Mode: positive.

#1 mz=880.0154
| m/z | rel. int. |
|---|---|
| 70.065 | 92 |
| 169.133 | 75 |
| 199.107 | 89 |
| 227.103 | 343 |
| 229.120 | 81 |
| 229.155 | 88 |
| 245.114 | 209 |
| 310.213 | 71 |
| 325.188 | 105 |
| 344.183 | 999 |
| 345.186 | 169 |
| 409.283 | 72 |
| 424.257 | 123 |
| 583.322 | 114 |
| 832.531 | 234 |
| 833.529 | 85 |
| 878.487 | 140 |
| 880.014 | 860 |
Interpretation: By mass alone: 70.065 C4H8N+. tR 433 s.

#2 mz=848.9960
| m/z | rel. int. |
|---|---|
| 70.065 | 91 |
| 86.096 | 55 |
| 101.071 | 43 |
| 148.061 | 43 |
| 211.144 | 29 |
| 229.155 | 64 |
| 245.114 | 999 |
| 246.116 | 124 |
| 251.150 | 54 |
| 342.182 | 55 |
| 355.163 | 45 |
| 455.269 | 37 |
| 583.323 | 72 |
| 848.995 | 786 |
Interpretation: By mass alone: 86.096 C5H12N+, 70.065 C4H8N+. tR 442 s.

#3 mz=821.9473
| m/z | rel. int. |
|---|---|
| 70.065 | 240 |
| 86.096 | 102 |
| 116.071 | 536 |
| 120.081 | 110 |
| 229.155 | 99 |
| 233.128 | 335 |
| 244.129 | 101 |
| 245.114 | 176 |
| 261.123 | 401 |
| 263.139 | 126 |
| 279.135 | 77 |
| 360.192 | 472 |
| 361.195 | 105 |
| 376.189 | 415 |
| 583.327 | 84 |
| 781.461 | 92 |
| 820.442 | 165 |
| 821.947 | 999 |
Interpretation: By mass alone: 116.071 C5H10NO2+, 86.096 C5H12N+, 70.065 C4H8N+. Possible markers: 86.096 (leucine or isoleucine immonium), 70.065 (proline immonium). tR 449 s.

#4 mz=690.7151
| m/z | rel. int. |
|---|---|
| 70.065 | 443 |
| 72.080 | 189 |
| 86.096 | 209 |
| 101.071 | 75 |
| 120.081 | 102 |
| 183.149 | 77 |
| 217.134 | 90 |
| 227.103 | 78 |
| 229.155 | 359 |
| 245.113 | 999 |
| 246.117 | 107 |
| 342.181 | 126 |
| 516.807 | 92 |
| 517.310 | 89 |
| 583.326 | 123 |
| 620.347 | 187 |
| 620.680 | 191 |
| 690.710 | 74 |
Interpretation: By mass alone: 101.071 C4H9N2O+, 86.096 C5H12N+, 72.080 C4H10N+, 70.065 C4H8N+. Possible markers: 86.096 (leucine or isoleucine immonium), 70.065 (proline immonium). tR 460 s.

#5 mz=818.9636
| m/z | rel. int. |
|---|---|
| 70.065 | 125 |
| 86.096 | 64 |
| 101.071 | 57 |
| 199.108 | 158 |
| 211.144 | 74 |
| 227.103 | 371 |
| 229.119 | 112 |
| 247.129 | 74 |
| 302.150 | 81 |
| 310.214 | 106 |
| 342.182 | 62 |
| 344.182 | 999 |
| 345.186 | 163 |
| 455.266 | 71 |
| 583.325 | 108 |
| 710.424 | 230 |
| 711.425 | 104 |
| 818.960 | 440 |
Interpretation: By mass alone: 101.071 C4H9N2O+, 86.096 C5H12N+, 70.065 C4H8N+. tR 472 s.

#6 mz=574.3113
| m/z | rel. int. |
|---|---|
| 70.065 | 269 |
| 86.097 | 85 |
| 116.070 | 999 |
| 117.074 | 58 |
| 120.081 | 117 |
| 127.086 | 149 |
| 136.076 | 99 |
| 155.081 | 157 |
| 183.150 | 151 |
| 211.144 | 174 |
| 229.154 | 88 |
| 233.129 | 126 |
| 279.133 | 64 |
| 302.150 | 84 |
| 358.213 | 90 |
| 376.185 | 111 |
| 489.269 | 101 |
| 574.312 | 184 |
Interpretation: Tentative formulas, best first: C30H44N3O8+, score 0.09. By mass alone: 136.076 C8H10NO+, 116.070 C5H10NO2+, 86.097 C5H12N+, 70.065 C4H8N+. Possible markers: 70.065 (proline immonium). tR 448 s.

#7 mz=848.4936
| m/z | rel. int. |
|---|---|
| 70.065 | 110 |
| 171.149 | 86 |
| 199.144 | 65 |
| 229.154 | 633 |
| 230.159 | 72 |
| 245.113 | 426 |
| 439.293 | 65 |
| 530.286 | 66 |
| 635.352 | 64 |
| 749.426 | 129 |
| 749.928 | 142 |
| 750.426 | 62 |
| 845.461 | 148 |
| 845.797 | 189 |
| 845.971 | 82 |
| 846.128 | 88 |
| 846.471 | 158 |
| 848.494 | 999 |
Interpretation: By mass alone: 70.065 C4H8N+. Possible markers: 70.065 (proline immonium). tR 428 s.

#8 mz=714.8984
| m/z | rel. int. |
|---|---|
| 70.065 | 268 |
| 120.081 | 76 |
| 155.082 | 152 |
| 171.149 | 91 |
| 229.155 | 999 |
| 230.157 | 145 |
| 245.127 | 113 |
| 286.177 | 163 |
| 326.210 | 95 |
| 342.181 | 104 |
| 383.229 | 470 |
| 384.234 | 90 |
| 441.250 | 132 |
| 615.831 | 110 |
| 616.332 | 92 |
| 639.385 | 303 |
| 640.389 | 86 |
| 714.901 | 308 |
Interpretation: By mass alone: 155.082 C7H11N2O2+, 70.065 C4H8N+. Possible markers: 70.065 (proline immonium). tR 444 s.

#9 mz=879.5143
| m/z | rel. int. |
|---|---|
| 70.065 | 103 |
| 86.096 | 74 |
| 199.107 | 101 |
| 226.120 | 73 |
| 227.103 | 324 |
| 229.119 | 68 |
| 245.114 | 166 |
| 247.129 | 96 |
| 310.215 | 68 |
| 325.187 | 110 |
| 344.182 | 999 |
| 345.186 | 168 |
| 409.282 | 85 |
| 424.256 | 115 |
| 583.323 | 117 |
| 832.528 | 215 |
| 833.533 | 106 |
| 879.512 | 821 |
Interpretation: By mass alone: 86.096 C5H12N+, 70.065 C4H8N+. tR 434 s.

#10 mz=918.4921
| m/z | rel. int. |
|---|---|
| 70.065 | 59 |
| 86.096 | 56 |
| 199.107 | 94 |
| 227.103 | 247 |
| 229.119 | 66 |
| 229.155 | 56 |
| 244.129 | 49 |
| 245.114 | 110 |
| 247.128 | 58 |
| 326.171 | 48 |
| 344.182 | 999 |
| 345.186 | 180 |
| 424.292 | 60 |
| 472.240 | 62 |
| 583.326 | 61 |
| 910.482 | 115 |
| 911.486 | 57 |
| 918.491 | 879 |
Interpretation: By mass alone: 86.096 C5H12N+, 70.065 C4H8N+. tR 451 s.

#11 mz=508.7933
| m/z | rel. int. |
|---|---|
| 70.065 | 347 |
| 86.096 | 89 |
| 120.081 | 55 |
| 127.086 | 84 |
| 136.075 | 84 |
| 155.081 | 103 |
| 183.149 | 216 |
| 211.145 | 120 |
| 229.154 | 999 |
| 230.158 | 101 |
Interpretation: By mass alone: 127.086 C6H11N2O+, 86.096 C5H12N+, 70.065 C4H8N+. Possible markers: 70.065 (proline immonium). tR 441 s.

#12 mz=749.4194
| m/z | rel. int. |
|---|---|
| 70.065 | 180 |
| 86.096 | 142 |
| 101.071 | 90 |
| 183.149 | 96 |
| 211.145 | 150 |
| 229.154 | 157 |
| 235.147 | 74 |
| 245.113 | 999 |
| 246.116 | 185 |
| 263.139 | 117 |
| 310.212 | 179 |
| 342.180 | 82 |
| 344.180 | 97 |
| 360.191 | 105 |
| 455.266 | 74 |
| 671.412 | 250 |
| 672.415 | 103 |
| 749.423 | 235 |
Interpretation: By mass alone: 101.071 C4H9N2O+, 86.096 C5H12N+, 70.065 C4H8N+. Possible markers: 70.065 (proline immonium). tR 430 s.

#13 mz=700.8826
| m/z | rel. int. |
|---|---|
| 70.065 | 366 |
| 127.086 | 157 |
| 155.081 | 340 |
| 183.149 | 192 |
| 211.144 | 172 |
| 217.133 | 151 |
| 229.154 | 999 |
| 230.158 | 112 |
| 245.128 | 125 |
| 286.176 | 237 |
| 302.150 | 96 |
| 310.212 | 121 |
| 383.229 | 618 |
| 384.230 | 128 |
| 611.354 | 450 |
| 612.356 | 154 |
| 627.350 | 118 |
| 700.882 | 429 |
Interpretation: By mass alone: 70.065 C4H8N+. Possible markers: 70.065 (proline immonium). tR 447 s.

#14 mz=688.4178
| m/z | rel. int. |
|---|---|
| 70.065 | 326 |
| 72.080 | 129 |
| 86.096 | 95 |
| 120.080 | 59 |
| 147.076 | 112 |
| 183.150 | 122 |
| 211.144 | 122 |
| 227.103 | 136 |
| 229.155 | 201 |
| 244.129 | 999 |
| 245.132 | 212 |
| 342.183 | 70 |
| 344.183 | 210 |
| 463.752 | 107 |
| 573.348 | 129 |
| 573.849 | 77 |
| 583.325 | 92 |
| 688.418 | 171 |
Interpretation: By mass alone: 147.076 C5H11N2O3+, 86.096 C5H12N+, 72.080 C4H10N+, 70.065 C4H8N+. Possible markers: 70.065 (proline immonium). tR 445 s.

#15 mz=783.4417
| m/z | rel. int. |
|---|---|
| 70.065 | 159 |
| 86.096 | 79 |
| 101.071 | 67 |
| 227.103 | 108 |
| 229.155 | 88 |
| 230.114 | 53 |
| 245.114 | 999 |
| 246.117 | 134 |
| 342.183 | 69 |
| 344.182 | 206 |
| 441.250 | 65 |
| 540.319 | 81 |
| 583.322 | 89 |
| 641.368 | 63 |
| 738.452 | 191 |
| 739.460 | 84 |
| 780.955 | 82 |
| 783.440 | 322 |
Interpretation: By mass alone: 101.071 C4H9N2O+, 86.096 C5H12N+, 70.065 C4H8N+. Possible markers: 70.065 (proline immonium). tR 445 s.

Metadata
Mass spectrometer: impact
This injection: medium: LB; extract: solid-phase extraction; time: 48 h; run type: medium control
Project: Burkholderia trimethoprim LB
Repository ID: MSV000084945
